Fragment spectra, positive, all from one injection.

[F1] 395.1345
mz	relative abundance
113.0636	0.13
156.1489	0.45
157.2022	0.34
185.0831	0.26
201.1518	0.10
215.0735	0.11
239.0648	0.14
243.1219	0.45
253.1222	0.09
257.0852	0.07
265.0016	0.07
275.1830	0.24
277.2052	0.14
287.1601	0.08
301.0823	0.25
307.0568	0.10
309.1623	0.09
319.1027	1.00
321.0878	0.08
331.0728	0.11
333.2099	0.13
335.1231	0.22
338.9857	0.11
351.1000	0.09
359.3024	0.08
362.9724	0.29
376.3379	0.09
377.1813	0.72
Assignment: Losses from the precursor: C6H12O6 to 215.0735. By mass alone: 156.1489 C8H18N3+. No confident formula. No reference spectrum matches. Eluted at 3.2 min.

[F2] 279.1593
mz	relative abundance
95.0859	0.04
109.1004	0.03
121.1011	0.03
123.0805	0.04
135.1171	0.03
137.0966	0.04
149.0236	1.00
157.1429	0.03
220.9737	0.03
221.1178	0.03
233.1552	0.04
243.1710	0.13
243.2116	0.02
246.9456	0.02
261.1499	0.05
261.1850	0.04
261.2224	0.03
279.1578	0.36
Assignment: C16H23O4+; most likely C16H22O4 as [M+H]+. No structure assigned. Likely class: Benzene and substituted derivatives. Eluted at 3.3 min.
Candidates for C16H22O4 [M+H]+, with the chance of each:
  30% Dibutyl phthalate, CCCCOC(=O)c1ccccc1C(=O)OCCCC
  7% Diisobutyl phthalate, CC(C)COC(=O)c1ccccc1C(=O)OCC(C)C
  5% MEHP, CCCCC(CC)COC(=O)c1ccccc1C(=O)O
  58% none of these
Peak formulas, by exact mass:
  95.0859: C7H11+
  149.0236: C8H5O3+
  261.1499: C16H21O3+ (loss of H2O)
  279.1578: precursor

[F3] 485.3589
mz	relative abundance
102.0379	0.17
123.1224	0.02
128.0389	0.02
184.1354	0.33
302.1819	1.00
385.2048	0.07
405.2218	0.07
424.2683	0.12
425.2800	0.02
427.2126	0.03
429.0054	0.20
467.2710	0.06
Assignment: C26H49N2O6+; most likely C26H48N2O6 as [M+H]+. No structure assigned. A better scan would help confirm this. Eluted at 3.3 min.
Candidates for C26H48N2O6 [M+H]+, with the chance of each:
  44% CC1(C)CC(OC(=O)CCC(=O)OC2CC(C)(C)N(CCO)C(C)(C)C2)CC(C)(C)N1CCO
  5% CCON1C(C)(C)CC(OC(=O)CCC(=O)OC2CC(C)(C)N(OCC)C(C)(C)C2)CC1(C)C
  51% none of these

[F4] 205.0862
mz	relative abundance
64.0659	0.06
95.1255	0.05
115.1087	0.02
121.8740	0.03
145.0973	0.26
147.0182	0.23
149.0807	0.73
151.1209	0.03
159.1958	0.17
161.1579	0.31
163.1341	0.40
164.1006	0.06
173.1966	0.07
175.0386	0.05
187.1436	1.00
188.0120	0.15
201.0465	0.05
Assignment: Ion formula probably C12H13O3+. A better scan would help confirm this. Much of the strong signal is not assigned to this ion. Eluted at 3.4 min.

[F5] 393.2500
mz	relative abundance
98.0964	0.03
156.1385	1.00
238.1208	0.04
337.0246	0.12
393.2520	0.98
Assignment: Ion formula probably C20H33N4O4+. A better scan would help confirm this. Eluted at 3.4 min.
Peak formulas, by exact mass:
  156.1385: C9H18NO+
  393.2520: precursor

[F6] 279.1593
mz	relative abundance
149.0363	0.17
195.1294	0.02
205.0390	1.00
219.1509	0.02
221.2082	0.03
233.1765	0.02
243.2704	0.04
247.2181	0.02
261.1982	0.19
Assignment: Composition C16H23O4+; not identified further. A better scan would help confirm this. Much of the strong signal is not assigned to this ion. Eluted at 3.5 min.

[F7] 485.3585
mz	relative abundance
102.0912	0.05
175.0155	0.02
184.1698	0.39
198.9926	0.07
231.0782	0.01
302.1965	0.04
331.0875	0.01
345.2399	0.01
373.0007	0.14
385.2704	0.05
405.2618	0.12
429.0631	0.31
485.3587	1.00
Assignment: Ion formula probably C26H49N2O6+. Eluted at 3.5 min.

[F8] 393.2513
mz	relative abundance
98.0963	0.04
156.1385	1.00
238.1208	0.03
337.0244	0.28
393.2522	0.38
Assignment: Ion formula probably C20H33N4O4+. A better scan would help confirm this. Eluted at 3.6 min.
Peak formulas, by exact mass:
  156.1385: C9H18NO+
  393.2522: precursor

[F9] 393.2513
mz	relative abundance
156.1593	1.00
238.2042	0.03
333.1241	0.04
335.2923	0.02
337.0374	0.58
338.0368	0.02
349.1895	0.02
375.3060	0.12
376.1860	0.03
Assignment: Ion formula probably C20H33N4O4+. A better scan would help confirm this. Much of the strong signal is not assigned to this ion. Eluted at 3.6 min.

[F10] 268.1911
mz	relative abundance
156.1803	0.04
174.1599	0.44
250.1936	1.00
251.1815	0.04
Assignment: Ion formula probably C15H26NO3+. Eluted at 3.7 min.

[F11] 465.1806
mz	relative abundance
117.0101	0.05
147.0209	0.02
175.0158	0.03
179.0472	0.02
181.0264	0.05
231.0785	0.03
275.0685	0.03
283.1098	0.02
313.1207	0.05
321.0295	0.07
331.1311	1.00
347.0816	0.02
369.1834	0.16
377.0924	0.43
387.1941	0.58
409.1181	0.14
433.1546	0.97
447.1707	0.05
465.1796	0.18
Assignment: Losses from the precursor: CH4O to 433.1546, C4H8 to 409.1181. No confident formula. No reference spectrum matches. Eluted at 3.7 min.

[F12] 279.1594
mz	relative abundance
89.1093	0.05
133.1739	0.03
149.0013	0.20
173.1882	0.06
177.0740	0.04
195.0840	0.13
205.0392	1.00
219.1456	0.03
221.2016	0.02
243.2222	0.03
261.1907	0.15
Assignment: Composition C16H23O4+; not identified further. A better scan would help confirm this. Much of the strong signal is not assigned to this ion. Eluted at 3.7 min.

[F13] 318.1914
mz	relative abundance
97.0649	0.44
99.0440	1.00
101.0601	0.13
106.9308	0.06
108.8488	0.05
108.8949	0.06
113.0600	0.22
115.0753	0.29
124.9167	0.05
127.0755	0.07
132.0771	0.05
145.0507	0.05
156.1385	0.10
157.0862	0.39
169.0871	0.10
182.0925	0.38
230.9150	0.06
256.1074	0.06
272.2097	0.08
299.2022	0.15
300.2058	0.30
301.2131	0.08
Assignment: Ion formula probably C15H28NO6+. Eluted at 3.7 min.
Peak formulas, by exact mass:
  97.0649: C6H9O+
  99.0440: C5H7O2+
  101.0601: C5H9O2+
  113.0600: C6H9O2+
  115.0753: C6H11O2+
  127.0755: C7H11O2+
  145.0507: C6H9O4+
  156.1385: C9H18NO+
  157.0862: C8H13O3+
  169.0871: C9H13O3+

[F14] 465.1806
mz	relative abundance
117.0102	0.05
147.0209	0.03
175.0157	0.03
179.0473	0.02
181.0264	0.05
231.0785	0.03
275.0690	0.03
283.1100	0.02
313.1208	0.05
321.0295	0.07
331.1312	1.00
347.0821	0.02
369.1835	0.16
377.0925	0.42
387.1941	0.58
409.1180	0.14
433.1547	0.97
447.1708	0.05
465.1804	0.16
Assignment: Losses from the precursor: CH4O to 433.1547, C4H8 to 409.1180. No confident formula. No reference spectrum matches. Eluted at 3.8 min.

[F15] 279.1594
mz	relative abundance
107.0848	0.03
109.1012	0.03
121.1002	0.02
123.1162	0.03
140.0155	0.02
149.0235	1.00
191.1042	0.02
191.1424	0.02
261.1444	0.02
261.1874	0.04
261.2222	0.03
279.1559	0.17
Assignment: Tentatively Dibutyl phthalate, CCCCOC(=O)c1ccccc1C(=O)OCCCC or a related isomer (C16H22O4, [M+H]+). Likely class: Benzene and substituted derivatives. Eluted at 3.8 min.
Candidates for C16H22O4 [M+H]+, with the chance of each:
  51% Dibutyl phthalate, CCCCOC(=O)c1ccccc1C(=O)OCCCC
  7% Diisobutyl phthalate, CC(C)COC(=O)c1ccccc1C(=O)OCC(C)C
  5% MEHP, CCCCC(CC)COC(=O)c1ccccc1C(=O)O
  37% none of these
Peak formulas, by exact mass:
  149.0235: C8H5O3+

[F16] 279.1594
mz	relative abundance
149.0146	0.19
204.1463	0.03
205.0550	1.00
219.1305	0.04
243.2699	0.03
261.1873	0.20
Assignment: Ion formula probably C16H23O4+. A better scan would help confirm this. Much of the strong signal is not assigned to this ion. Eluted at 3.8 min.

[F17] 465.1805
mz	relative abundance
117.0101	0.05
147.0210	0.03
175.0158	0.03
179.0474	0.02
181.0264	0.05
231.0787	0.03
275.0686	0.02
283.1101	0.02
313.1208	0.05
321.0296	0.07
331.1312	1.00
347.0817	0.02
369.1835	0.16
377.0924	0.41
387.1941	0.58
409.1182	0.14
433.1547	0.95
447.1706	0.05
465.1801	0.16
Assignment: Losses from the precursor: CH4O to 433.1547, C4H8 to 409.1182. Formula candidates: C20H35O8P2+, score 0.44. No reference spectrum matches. Eluted at 3.9 min.

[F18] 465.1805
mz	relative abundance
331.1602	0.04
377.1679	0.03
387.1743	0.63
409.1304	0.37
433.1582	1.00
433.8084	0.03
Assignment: Formula candidates: C29H25N2O4+, score 0.11. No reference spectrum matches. Eluted at 3.9 min.

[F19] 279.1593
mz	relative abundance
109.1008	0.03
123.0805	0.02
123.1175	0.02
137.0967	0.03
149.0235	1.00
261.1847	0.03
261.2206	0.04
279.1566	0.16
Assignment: Tentatively Dibutyl phthalate, CCCCOC(=O)c1ccccc1C(=O)OCCCC or a related isomer (C16H22O4, [M+H]+). Likely class: Benzene and substituted derivatives. Eluted at 3.9 min.
Candidates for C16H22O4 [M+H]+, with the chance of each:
  51% Dibutyl phthalate, CCCCOC(=O)c1ccccc1C(=O)OCCCC
  7% Diisobutyl phthalate, CC(C)COC(=O)c1ccccc1C(=O)OCC(C)C
  5% MEHP, CCCCC(CC)COC(=O)c1ccccc1C(=O)O
  37% none of these
Peak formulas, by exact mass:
  149.0235: C8H5O3+
  279.1566: precursor

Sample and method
Organism: Homo sapiens
Mass spectrometer: LTQ Velos ETD
Study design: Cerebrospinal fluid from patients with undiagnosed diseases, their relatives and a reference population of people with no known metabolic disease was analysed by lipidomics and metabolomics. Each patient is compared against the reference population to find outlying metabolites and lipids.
Method: LC-MS/MS lipidomics, positive mode
Material: cerebrospinal fluid
Clinical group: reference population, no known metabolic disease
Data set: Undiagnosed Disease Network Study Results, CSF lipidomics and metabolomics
